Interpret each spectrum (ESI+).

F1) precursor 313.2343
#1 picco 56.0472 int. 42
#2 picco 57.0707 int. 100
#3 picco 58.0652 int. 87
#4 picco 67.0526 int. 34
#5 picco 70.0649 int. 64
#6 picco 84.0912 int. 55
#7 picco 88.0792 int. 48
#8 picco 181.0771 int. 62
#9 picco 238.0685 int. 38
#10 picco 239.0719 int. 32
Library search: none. No confident formula. Small ions: 70.0649 C4H8N+, 58.0652 C3H8N+, 57.0707 C4H9+. Possible markers: 70.0649 (proline immonium). tR 142 s.

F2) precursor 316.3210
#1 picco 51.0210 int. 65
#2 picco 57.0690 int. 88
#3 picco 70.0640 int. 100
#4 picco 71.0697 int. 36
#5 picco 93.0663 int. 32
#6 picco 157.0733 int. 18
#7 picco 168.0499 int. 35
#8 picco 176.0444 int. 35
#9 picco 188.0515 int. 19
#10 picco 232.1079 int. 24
The ion is C19H42NO2+. This scan alone may not settle the call. Some main peaks are unassigned, so the spectrum may be mixed. tR 144 s.

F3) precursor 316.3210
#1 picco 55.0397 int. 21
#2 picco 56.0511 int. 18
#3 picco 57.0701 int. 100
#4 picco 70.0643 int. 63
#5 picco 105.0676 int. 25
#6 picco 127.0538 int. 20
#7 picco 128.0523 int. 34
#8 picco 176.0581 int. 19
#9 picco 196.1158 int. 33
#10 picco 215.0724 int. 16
The ion is C19H42NO2+. Some main peaks are unassigned, so the spectrum may be mixed. tR 144 s.

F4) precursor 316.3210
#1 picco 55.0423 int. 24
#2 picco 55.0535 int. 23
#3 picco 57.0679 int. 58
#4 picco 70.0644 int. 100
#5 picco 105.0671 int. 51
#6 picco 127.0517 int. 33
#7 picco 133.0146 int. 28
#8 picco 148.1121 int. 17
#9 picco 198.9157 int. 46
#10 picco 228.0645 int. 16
Best ion formula, uncertain: C19H42NO2+. Some main peaks are unassigned, so the spectrum may be mixed. tR 145 s.

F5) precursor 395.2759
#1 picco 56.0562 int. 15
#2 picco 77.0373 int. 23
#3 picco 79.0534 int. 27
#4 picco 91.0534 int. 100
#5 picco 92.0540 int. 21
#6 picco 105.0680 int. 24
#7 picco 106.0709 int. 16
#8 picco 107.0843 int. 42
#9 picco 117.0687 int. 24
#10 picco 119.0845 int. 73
Ion C23H39O5+, likely [M+H]+ of C23H38O5; structure open. This scan alone may not settle the call. (p = 0.71). tR 145 s.
Ranked candidates for C23H38O5 [M+H]+: Gemeprost, CCCCC(C)(C)C(O)C=CC1C(O)CC(=O)C1CCCCC=CC(=O)OC: 0.18 | not listed: 0.82
Annotated peaks: m/z 77.0373 C6H5+ | m/z 79.0534 C6H7+ | m/z 91.0534 C7H7+ | m/z 105.0680 C8H9+ | m/z 107.0843 C8H11+ | m/z 117.0687 C9H9+ | m/z 119.0845 C9H11+

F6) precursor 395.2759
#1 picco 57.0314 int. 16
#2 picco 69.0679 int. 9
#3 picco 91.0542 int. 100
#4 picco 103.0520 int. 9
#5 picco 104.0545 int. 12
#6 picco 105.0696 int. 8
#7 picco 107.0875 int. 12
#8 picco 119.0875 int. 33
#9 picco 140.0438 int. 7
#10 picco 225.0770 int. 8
Best ion formula, uncertain: C23H39O5+. This scan alone may not settle the call. (p = 0.78). tR 146 s.
Ranked candidates for C23H38O5 [M+H]+: Gemeprost, CCCCC(C)(C)C(O)C=CC1C(O)CC(=O)C1CCCCC=CC(=O)OC: 0.26 | not listed: 0.74
Annotated peaks: m/z 91.0542 C7H7+ | m/z 105.0696 C8H9+ | m/z 225.0770 C11H13O5+

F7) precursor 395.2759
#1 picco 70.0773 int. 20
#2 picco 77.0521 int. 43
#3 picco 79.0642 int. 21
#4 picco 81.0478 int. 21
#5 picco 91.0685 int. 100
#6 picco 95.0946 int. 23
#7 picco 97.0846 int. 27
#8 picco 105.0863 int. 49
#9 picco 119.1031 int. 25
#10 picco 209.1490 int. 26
Best ion formula, uncertain: C23H39O5+. This scan alone may not settle the call. Some main peaks are unassigned, so the spectrum may be mixed. tR 149 s.

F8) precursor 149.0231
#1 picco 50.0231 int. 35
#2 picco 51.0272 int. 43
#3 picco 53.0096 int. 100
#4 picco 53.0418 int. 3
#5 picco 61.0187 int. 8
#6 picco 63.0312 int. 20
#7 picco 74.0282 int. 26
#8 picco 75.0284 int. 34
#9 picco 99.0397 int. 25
Best ion formula, uncertain: C8H5O3+. Some main peaks are unassigned, so the spectrum may be mixed. tR 149 s.

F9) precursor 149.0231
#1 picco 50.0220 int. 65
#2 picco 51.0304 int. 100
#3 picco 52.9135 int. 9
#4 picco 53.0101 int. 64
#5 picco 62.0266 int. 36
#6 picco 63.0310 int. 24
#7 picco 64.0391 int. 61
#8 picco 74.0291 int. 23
Best ion formula, uncertain: C8H5O3+. Some main peaks are unassigned, so the spectrum may be mixed. tR 150 s.

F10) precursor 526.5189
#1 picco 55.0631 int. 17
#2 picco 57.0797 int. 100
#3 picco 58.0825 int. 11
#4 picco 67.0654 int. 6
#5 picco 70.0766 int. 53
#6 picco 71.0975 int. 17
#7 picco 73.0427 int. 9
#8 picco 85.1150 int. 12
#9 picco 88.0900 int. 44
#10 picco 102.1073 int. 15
The ion is C33H68NO3+. This scan alone may not settle the call. Some main peaks are unassigned, so the spectrum may be mixed. tR 150 s.

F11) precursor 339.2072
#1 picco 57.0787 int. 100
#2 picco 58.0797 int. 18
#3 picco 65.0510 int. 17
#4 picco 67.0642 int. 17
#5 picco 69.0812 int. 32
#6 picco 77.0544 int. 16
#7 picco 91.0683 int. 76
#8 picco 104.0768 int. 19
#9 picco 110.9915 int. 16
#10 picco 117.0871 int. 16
Best ion formula, uncertain: C21H27N2O2+. This scan alone may not settle the call. Some main peaks are unassigned, so the spectrum may be mixed. tR 151 s.

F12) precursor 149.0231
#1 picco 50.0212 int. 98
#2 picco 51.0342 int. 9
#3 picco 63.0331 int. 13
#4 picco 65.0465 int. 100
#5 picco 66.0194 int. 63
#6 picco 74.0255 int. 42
Best ion formula, uncertain: C8H5O3+. Some main peaks are unassigned, so the spectrum may be mixed. tR 151 s.

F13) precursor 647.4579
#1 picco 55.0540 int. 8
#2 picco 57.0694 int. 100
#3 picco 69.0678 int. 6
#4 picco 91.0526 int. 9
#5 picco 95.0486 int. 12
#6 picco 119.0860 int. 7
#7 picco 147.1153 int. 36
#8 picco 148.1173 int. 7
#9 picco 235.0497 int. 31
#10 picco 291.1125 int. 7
Tentatively Irgafos 168, CC(C)(C)c1ccc(OP(Oc2ccc(C(C)(C)C)cc2C(C)(C)C)Oc2ccc(C(C)(C)C)cc2C(C)(C)C)c(C(C)(C)C)c1 (C42H63O3P, [M+H]+). (p = 0.53). tR 154 s.
Ranked candidates for C42H63O3P [M+H]+: Irgafos 168, CC(C)(C)c1ccc(OP(Oc2ccc(C(C)(C)C)cc2C(C)(C)C)Oc2ccc(C(C)(C)C)cc2C(C)(C)C)c(C(C)(C)C)c1: 0.53 | not listed: 0.47
Annotated peaks: m/z 55.0540 C4H7+ | m/z 57.0694 C4H9+ | m/z 91.0526 C7H7+ | m/z 119.0860 C9H11+ | m/z 147.1153 C11H15+ | m/z 235.0497 C12H12O3P+ | m/z 291.1125 C16H20O3P+

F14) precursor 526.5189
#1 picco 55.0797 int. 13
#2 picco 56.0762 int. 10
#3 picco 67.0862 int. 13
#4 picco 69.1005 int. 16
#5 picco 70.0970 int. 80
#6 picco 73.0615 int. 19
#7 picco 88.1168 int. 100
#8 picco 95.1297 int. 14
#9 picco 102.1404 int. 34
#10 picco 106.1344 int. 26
The ion is C33H68NO3+. This scan alone may not settle the call. Some main peaks are unassigned, so the spectrum may be mixed. tR 155 s.

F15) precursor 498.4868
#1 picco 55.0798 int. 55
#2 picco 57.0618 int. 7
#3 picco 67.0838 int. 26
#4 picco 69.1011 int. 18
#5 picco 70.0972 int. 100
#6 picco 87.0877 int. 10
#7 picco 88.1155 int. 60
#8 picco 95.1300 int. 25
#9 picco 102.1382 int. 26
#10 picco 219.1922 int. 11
The ion is C31H64NO3+. This scan alone may not settle the call. Some main peaks are unassigned, so the spectrum may be mixed. tR 155 s.

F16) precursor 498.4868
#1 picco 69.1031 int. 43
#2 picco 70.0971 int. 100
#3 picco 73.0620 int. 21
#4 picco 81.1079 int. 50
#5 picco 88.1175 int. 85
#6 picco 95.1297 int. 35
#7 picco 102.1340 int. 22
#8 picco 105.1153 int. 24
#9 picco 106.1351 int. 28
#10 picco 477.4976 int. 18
The ion is C31H64NO3+. This scan alone may not settle the call. Some main peaks are unassigned, so the spectrum may be mixed. tR 155 s.

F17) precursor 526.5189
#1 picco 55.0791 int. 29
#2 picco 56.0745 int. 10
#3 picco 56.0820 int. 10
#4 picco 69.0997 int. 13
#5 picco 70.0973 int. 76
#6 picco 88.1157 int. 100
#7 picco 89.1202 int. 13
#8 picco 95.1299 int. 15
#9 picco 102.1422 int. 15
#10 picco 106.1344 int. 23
The ion is C33H68NO3+. This scan alone may not settle the call. Some main peaks are unassigned, so the spectrum may be mixed. tR 158 s.

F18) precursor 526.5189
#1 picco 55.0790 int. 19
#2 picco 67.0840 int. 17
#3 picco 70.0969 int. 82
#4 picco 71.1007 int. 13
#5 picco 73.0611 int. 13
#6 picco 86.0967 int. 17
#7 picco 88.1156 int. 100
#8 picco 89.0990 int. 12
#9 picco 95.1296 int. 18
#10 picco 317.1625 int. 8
The ion is C33H68NO3+. This scan alone may not settle the call. Some main peaks are unassigned, so the spectrum may be mixed. tR 158 s.

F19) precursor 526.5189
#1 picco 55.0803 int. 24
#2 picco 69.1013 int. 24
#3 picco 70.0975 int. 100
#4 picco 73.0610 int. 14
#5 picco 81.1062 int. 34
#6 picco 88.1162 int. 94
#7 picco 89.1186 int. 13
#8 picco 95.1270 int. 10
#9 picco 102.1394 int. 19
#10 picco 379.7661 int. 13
The ion is C33H68NO3+. This scan alone may not settle the call. Some main peaks are unassigned, so the spectrum may be mixed. tR 158 s.

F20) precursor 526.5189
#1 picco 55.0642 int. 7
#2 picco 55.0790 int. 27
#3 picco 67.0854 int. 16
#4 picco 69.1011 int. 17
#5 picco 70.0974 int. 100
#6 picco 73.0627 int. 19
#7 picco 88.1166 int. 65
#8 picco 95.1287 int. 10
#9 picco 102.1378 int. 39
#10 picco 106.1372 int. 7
The ion is C33H68NO3+. This scan alone may not settle the call. Some main peaks are unassigned, so the spectrum may be mixed. tR 160 s.

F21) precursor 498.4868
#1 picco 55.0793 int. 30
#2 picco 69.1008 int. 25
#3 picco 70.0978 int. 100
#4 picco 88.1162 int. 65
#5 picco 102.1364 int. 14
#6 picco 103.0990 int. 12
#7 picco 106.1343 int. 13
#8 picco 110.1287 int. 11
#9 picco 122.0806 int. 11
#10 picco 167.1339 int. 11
Best ion formula, uncertain: C31H64NO3+. This scan alone may not settle the call. Some main peaks are unassigned, so the spectrum may be mixed. tR 160 s.

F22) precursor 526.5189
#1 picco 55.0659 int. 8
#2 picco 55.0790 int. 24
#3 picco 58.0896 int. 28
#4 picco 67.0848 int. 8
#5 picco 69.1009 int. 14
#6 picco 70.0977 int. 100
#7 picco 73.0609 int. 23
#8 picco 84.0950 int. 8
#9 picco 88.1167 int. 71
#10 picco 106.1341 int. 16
The ion is C33H68NO3+. This scan alone may not settle the call. Some main peaks are unassigned, so the spectrum may be mixed. tR 160 s.

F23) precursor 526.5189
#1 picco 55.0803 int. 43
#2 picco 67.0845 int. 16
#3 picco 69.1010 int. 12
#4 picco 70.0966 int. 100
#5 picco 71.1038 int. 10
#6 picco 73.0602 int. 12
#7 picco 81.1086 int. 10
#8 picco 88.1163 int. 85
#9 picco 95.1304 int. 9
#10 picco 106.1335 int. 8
The ion is C33H68NO3+. This scan alone may not settle the call. Some main peaks are unassigned, so the spectrum may be mixed. tR 161 s.

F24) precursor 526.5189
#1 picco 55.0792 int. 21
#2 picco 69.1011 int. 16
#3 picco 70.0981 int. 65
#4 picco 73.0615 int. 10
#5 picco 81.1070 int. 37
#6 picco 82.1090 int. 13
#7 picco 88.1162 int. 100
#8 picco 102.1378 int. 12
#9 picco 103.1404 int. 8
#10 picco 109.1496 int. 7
The ion is C33H68NO3+. This scan alone may not settle the call. Some main peaks are unassigned, so the spectrum may be mixed. tR 162 s.

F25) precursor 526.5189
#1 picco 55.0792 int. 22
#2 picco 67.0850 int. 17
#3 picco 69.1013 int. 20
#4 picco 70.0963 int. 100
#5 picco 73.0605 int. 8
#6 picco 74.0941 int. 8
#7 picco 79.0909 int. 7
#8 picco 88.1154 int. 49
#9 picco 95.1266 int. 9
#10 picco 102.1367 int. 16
The ion is C33H68NO3+. This scan alone may not settle the call. Some main peaks are unassigned, so the spectrum may be mixed. tR 162 s.

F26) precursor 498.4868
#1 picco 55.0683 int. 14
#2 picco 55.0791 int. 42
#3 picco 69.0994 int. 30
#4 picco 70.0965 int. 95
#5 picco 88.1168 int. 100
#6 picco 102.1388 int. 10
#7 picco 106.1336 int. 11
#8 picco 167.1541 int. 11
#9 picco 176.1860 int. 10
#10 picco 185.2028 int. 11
The ion is C31H64NO3+. This scan alone may not settle the call. Some main peaks are unassigned, so the spectrum may be mixed. tR 163 s.

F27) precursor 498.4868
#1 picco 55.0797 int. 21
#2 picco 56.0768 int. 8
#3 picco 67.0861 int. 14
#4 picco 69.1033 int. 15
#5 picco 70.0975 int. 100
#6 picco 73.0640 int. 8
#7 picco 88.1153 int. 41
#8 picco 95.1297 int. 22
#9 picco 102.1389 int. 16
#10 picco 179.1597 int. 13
The ion is C31H64NO3+. This scan alone may not settle the call. Some main peaks are unassigned, so the spectrum may be mixed. tR 164 s.

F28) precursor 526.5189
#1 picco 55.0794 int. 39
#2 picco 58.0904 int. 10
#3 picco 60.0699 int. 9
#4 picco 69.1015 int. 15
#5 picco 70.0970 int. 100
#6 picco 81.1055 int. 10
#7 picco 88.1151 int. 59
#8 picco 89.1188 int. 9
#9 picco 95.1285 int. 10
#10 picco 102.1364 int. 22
The ion is C33H68NO3+. This scan alone may not settle the call. Some main peaks are unassigned, so the spectrum may be mixed. tR 165 s.

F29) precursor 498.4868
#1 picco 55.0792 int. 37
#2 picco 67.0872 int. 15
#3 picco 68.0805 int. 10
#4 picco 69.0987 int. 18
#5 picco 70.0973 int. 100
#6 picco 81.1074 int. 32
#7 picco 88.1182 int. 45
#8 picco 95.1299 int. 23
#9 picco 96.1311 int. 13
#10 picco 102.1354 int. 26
The ion is C31H64NO3+. This scan alone may not settle the call. Some main peaks are unassigned, so the spectrum may be mixed. tR 165 s.

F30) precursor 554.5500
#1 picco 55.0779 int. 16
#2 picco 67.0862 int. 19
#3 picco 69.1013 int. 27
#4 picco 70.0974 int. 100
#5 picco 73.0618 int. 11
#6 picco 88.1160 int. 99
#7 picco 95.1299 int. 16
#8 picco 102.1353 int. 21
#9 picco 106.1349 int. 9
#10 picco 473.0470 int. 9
Best ion formula, uncertain: C35H72NO3+. This scan alone may not settle the call. Some main peaks are unassigned, so the spectrum may be mixed. tR 165 s.

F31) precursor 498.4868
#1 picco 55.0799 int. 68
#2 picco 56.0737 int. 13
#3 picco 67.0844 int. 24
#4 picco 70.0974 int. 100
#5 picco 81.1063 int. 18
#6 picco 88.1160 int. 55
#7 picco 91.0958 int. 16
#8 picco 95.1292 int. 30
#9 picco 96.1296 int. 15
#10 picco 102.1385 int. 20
Best ion formula, uncertain: C31H64NO3+. This scan alone may not settle the call. Some main peaks are unassigned, so the spectrum may be mixed. tR 166 s.

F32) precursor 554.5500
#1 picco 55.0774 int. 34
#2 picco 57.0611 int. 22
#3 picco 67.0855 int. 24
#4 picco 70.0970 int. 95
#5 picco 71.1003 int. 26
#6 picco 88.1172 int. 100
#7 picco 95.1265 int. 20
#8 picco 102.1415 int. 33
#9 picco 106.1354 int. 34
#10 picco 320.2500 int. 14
Best ion formula, uncertain: C35H72NO3+. This scan alone may not settle the call. Some main peaks are unassigned, so the spectrum may be mixed. tR 167 s.

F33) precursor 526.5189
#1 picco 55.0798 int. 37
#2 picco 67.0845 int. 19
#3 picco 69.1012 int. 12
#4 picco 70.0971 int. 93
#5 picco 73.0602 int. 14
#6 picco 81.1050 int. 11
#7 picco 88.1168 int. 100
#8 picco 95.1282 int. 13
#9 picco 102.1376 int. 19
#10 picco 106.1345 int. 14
The ion is C33H68NO3+. This scan alone may not settle the call. Some main peaks are unassigned, so the spectrum may be mixed. tR 167 s.

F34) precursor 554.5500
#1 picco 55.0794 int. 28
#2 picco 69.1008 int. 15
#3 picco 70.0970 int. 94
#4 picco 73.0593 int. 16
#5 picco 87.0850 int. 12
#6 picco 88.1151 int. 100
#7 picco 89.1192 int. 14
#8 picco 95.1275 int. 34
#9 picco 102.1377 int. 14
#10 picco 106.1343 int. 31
Best ion formula, uncertain: C35H72NO3+. This scan alone may not settle the call. Some main peaks are unassigned, so the spectrum may be mixed. tR 167 s.

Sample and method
Source: Antarctic bacteria
Mass spectrometer: Agilent QTOF
Study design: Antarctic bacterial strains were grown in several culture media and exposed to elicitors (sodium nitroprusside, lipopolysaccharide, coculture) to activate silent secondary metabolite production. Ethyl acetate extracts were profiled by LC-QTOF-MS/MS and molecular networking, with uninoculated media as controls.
Treatment: lipopolysaccharide (LPS)
Medium: IMA
Study: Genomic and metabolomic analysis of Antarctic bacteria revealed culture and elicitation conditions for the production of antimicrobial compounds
Tags: Metabolome, Antarctic, Bacteria
Accession: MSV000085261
